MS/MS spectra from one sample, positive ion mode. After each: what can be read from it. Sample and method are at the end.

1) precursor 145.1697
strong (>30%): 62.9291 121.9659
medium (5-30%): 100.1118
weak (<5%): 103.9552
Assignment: Ion C8H21N2+, likely [M+H]+ of C8H20N2; structure open. Much of the strong signal is not assigned to this ion. Observed at 9.7 min.

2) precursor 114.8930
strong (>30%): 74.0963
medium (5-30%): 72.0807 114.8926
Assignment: No confident formula. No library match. Observed at 9.9 min.

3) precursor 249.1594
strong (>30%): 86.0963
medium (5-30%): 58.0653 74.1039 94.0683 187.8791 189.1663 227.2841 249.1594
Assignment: Best ion formula, uncertain: C14H21N2O2+. Estimated probability 0.73. Observed at 9.4 min.
Annotated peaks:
  m/z 249.1594 C14H21N2O2+ (precursor)
  m/z 86.0963 C5H12N+ (loss of C9H9NO2)
  m/z 58.0653 C3H8N+ (loss of C11H13NO2)
Candidates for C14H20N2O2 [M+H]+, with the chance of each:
  N-(4-acetylphenyl)-2-(diethylamino)acetamide, CCN(CC)CC(=O)Nc1ccc(C(C)=O)cc1 (14%)
  N-(3-acetylphenyl)-2-(diethylamino)acetamide, CCN(CC)CC(=O)Nc1cccc(C(C)=O)c1 (4%)
  something else (82%)

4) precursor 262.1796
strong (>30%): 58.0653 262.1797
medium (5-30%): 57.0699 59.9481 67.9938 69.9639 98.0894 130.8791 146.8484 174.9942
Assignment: Best ion formula, uncertain: C16H24NO2+. Observed at 9.6 min.

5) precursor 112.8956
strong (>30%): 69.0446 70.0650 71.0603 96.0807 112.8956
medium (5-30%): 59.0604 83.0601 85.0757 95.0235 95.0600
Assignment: No confident formula. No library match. Observed at 9.6 min.

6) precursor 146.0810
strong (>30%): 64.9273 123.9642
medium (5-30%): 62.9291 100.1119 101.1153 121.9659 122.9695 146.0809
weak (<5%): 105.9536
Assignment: Best ion formula, uncertain: C6H12NO3+. The call may need more than this one scan. Much of the strong signal is not assigned to this ion. Observed at 9.4 min.

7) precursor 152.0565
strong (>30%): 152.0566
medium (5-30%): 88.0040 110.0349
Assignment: The ion is C5H6N5O+. A better scan would help confirm this. Estimated probability 0.98. Observed at 10.0 min.
Annotated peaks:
  m/z 152.0566 C5H6N5O+ (precursor)
  m/z 110.0349 C4H4N3O+ (loss of CH2N2)

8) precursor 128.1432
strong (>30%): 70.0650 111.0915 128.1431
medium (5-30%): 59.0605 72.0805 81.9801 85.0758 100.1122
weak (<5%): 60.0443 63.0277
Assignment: Ion C8H18N+, likely [M+H]+ of C8H17N; structure open. Much of the strong signal is not assigned to this ion. Observed at 10.0 min.

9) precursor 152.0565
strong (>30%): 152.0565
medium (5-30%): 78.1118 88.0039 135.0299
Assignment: Best ion formula, uncertain: C5H6N5O+. Observed at 9.7 min.

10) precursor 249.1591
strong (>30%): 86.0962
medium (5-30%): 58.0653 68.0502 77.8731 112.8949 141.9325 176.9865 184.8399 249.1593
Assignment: Best ion formula, uncertain: C14H21N2O2+. Estimated probability 0.52. Observed at 9.7 min.
Annotated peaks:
  m/z 249.1593 C14H21N2O2+ (precursor)
  m/z 86.0962 C5H12N+ (loss of C9H9NO2)
  m/z 68.0502 C4H6N+ (loss of C10H15NO2)
  m/z 58.0653 C3H8N+ (loss of C11H13NO2)
Candidates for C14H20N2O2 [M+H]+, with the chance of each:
  N-(4-acetylphenyl)-2-(diethylamino)acetamide, CCN(CC)CC(=O)Nc1ccc(C(C)=O)cc1 (20%)
  something else (80%)

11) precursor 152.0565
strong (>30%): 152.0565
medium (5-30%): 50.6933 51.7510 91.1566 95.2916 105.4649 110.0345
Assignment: The ion is C5H6N5O+. A better scan would help confirm this. Observed at 9.9 min.

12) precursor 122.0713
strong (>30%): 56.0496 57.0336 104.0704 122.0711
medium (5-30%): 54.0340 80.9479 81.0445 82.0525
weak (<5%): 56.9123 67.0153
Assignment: Small ions: 81.0445 C4H5N2+, 57.0336 C3H5O+, 54.0340 C3H4N+. No confident formula. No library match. Observed at 10.0 min.

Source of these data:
Sample origin: Mus musculus
Acquired on: Q Exactive
Study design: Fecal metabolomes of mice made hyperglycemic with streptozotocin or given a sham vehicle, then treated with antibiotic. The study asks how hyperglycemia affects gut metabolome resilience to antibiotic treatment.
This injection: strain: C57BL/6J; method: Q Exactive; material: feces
Project: Hyperglycemic Gut Antibiotic Resilience
Repository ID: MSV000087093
